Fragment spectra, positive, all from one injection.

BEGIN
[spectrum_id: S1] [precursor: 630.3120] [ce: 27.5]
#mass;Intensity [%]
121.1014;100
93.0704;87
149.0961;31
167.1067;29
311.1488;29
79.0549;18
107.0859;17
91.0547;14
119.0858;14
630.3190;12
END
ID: Candidate ion formulas, none certain: C30H48NO13+ (score 0.70, explains 96%). The first would be C30H44O13 as [M+NH4]+. If C30H48NO13+: assigned ions: 311.1488 C16H23O6+, 167.1067 C10H15O2+, 149.0961 C10H13O+, 121.1014 C9H13+, 119.0858 C9H11+, 107.0859 C8H11+, 93.0704 C7H9+, 91.0547 C7H7+, 79.0549 C6H7+. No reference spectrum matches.

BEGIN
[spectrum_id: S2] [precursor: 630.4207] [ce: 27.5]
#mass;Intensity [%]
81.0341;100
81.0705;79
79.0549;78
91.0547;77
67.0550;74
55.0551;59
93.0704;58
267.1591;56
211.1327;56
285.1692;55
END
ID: Ion formula probably C33H60NO10+.
Peaks: 55.0551 C4H7+ | 67.0550 C5H7+ | 79.0549 C6H7+ | 81.0341 C5H5O+ | 81.0705 C6H9+ | 91.0547 C7H7+ | 93.0704 C7H9+ | 211.1327 C12H19O3+ | 267.1591 C15H23O4+ | 285.1692 C15H25O5+

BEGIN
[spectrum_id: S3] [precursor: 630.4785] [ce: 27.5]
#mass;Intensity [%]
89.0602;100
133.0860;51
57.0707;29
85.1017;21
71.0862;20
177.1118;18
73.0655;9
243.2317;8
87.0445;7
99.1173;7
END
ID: [M+NH4]+ of C31H64O11; a weak lead is CCCCCCCCCCCOCCOCCOCCOCCOCCOCCOCCOCCOCCOCCO or something close to it. Class: Organooxygen compounds.
Peaks: 57.0707 C4H9+ | 71.0862 C5H11+ | 73.0655 C4H9O+ | 85.1017 C6H13+ | 87.0445 C4H7O2+ | 89.0602 C4H9O2+ | 99.1173 C7H15+ | 133.0860 C6H13O3+ | 177.1118 C8H17O4+ | 243.2317 C15H31O2+
Ranked candidates for C31H64O11 [M+NH4]+: CCCCCCCCCCCOCCOCCOCCOCCOCCOCCOCCOCCOCCOCCO: 0.60 | none of these: 0.40

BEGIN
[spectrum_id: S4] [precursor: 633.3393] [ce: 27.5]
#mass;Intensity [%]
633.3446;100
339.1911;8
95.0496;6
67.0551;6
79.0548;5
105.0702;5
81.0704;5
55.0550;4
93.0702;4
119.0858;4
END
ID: Small ions: 119.0858 C9H11+, 105.0702 C8H9+, 95.0496 C6H7O+, 93.0702 C7H9+, 81.0704 C6H9+, 79.0548 C6H7+. No confident formula. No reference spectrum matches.

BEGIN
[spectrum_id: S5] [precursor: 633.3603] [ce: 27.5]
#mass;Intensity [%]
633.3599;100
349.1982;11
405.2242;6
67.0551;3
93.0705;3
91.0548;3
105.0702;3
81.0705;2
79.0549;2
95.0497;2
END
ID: C33H54NaO10+; most likely C33H54O10 as [M+Na]+. No structure assigned.
Peaks: 67.0551 C5H7+ | 79.0549 C6H7+ | 81.0705 C6H9+ | 91.0548 C7H7+ | 93.0705 C7H9+ | 95.0497 C6H7O+ | 105.0702 C8H9+ | 349.1982 C18H30NaO5+ | 405.2242 C21H34NaO6+ | 633.3599 C33H54NaO10+ precursor

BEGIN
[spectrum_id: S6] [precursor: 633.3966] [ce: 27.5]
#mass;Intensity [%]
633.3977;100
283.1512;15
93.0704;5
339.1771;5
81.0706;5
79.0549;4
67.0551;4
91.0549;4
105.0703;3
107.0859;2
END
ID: Small ions: 107.0859 C8H11+, 105.0703 C8H9+, 93.0704 C7H9+, 91.0549 C7H7+, 81.0706 C6H9+, 79.0549 C6H7+. Possible markers: 91.0549 (benzyl or tropylium). Candidate ion formulas, none certain: C34H58NaO9+ (score 0.22, explains 91%). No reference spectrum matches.

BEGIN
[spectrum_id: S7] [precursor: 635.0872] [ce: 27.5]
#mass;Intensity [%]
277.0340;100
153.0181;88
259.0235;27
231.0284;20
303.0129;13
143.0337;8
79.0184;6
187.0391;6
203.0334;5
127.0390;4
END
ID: [M+H]+ of C27H22O18; probably Corilagin, O=C(OC1OC2COC(=O)c3cc(O)c(O)c(O)c3-c3c(cc(O)c(O)c3O)C(=O)OC(C2O)C1O)c1cc(O)c(O)c(O)c1 or a near isomer. Class: Tannins.
Peaks: 79.0184 C5H3O+ | 127.0390 C6H7O3+ | 143.0337 C6H7O4+ | 153.0181 C7H5O4+ | 187.0391 C11H7O3+ | 203.0334 C11H7O4+ | 231.0284 C12H7O5+ | 259.0235 C13H7O6+ | 277.0340 C13H9O7+

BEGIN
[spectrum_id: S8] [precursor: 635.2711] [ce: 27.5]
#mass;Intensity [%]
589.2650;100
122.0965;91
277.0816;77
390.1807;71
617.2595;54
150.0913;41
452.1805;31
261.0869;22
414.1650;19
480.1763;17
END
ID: Precursor loses CH2O2 to 589.2650. Small ions: 150.0913 C9H12NO+, 122.0965 C8H12N+. Candidate ion formulas, none certain: C33H39N4O9+ (score 0.36, explains 100%). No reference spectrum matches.

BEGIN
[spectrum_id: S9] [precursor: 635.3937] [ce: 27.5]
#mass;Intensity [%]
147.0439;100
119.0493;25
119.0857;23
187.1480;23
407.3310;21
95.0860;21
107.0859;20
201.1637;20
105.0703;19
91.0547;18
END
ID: [M+H]+ of C39H54O7; a weak lead is 3-O-Coumaroylarjunolic acid, CC1(C)CCC2(C(=O)O)CCC3(C)C(=CCC4C5(C)CC(O)C(OC(=O)C=Cc6ccc(O)cc6)C(C)(CO)C5CCC43C)C2C1 or something close to it. Class: Prenol lipids.
Peaks: 91.0547 C7H7+ | 95.0860 C7H11+ | 105.0703 C8H9+ | 107.0859 C8H11+ | 119.0493 C8H7O+ | 119.0857 C9H11+ | 147.0439 C9H7O2+ | 187.1480 C14H19+ | 201.1637 C15H21+ | 407.3310 C29H43O+
Ranked candidates for C39H54O7 [M+H]+: 3-O-trans-p-coumaroyltormentic acid, CC1CCC2(C(=O)O)CCC3(C)C(=CCC4C5(C)CC(O)C(OC(=O)C=Cc6ccc(O)cc6)C(C)(C)C5CCC43C)C2C1(C)O: 0.17 | 3-O-Coumaroylarjunolic acid, CC1(C)CCC2(C(=O)O)CCC3(C)C(=CCC4C5(C)CC(O)C(OC(=O)C=Cc6ccc(O)cc6)C(C)(CO)C5CCC43C)C2C1: 0.04 | CC1(C)CCC2(C(=O)O)CCC3(C)C(=CCC4C5(C)CC(O)C(O)C(C)(COC(=O)C=Cc6ccc(O)cc6)C5CCC43C)C2C1: 0.04 | 3-O-Coumaroylasiatic acid, CC1CCC2(C(=O)O)CCC3(C)C(=CCC4C5(C)CC(O)C(OC(=O)C=Cc6ccc(O)cc6)C(C)(CO)C5CCC43C)C2C1C: 0.03 | none of these: 0.72

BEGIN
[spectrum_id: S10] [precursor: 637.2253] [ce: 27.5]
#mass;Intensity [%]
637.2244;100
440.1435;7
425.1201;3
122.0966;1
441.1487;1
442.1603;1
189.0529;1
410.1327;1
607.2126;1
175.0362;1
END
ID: [M+Na]+ of C32H38O12; a weak lead is COc1ccc(C(O)C(CO)Oc2c(OC)cc(C3OCC4C(c5cc(OC)c(O)c(OC)c5)OCC34)cc2OC)cc1O or something close to it.
Peaks: 175.0362 C8H8NaO3+ | 189.0529 C9H10NaO3+ | 425.1201 C21H22NaO8+ | 440.1435 C22H25NaO8+• | 442.1603 C22H27NaO8+• | 637.2244 C32H38NaO12+ precursor
Ranked candidates for C32H38O12 [M+Na]+: buddlenol C, COc1cc(C(O)C(CO)Oc2c(OC)cc(C3OCC4C(c5cc(OC)c(O)c(OC)c5)OCC34)cc2OC)ccc1O: 0.30 | COc1cc(C(O)C(OC)Oc2c(OC)cc(C3OCC4C(c5cc(OC)c(O)c(OC)c5)OCC34)cc2OC)ccc1O: 0.11 | COc1cc(C2OCC3C(c4cc(OC)c(OC(CO)C(O)c5cccc(O)c5OC)c(OC)c4)OCC23)cc(OC)c1O: 0.07 | COc1ccc(C(O)C(CO)Oc2c(OC)cc(C3OCC4C(c5cc(OC)c(O)c(OC)c5)OCC34)cc2OC)cc1O: 0.07 | COc1cc(C(O)C(CO)Oc2c(OC)cc(C3OC(c4cc(OC)c(O)c(OC)c4)C4COCC34)cc2OC)ccc1O: 0.03 | none of these: 0.42

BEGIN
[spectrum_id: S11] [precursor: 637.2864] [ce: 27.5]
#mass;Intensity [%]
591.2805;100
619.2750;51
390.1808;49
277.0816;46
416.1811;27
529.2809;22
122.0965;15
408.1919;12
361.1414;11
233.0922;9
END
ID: Precursor loses H2O to 619.2750, CH2O2 to 591.2805. Small ions: 122.0965 C8H12N+. Candidate ion formulas, none certain: C33H41N4O9+ (score 0.38, explains 97%). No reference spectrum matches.

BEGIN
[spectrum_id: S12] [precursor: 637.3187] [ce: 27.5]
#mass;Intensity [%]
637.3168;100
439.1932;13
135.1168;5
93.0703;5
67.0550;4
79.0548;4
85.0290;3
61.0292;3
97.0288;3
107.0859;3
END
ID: C31H50NaO12+; most likely C31H50O12 as [M+Na]+. No structure assigned.
Peaks: 61.0292 C2H5O2+ | 67.0550 C5H7+ | 79.0548 C6H7+ | 85.0290 C4H5O2+ | 93.0703 C7H9+ | 97.0288 C5H5O2+ | 107.0859 C8H11+ | 135.1168 C10H15+ | 439.1932 C20H32NaO9+ | 637.3168 C31H50NaO12+ precursor

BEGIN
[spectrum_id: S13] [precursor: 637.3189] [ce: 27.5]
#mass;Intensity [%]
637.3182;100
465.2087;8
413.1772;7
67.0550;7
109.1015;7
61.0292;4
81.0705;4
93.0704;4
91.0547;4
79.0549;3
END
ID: C31H50NaO12+; most likely C31H50O12 as [M+Na]+. No structure assigned.
Peaks: 61.0292 C2H5O2+ | 67.0550 C5H7+ | 79.0549 C6H7+ | 81.0705 C6H9+ | 91.0547 C7H7+ | 93.0704 C7H9+ | 109.1015 C8H13+ | 413.1772 C18H30NaO9+ | 465.2087 C22H34NaO9+ | 637.3182 C31H50NaO12+ precursor

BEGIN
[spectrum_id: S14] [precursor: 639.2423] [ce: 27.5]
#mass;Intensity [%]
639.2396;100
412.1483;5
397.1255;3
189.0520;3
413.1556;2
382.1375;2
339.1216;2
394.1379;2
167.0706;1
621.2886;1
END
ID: No confident formula. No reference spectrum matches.

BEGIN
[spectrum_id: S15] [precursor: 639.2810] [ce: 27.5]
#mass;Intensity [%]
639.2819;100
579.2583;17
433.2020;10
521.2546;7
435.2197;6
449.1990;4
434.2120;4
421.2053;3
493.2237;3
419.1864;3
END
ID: Ion formula probably C36H39N4O7+.
Peaks: 421.2053 C29H27NO2+• | 434.2120 C30H28NO2+ | 493.2237 C30H29N4O3+ | 639.2819 C36H39N4O7+ precursor
Ranked candidates for C36H38N4O7 [M+H]+: CCC1=C(C)C2=NC1=CC1=NC3=C(C4=NC(=CC5=NC(=C2)C(C)=C5C)C(C)C4CCC(=O)OC)C(OC)(C(=O)OC)OC(=O)C3=C1C (in silico): 0.06 | C=CC1=C(C)C2=CC3=NC(=C(C)C3=CO)C=C3NC(=C(CC(=O)OC)C4=NC(=CC1=N2)C(C)=C4C(=O)OC)C(CCC(=O)OC)C3C: 0.04 | none of these: 0.90

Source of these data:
Organism listed for the study: Stachyurus yunnanensis
Mass spectrometer: Q Exactive
Title: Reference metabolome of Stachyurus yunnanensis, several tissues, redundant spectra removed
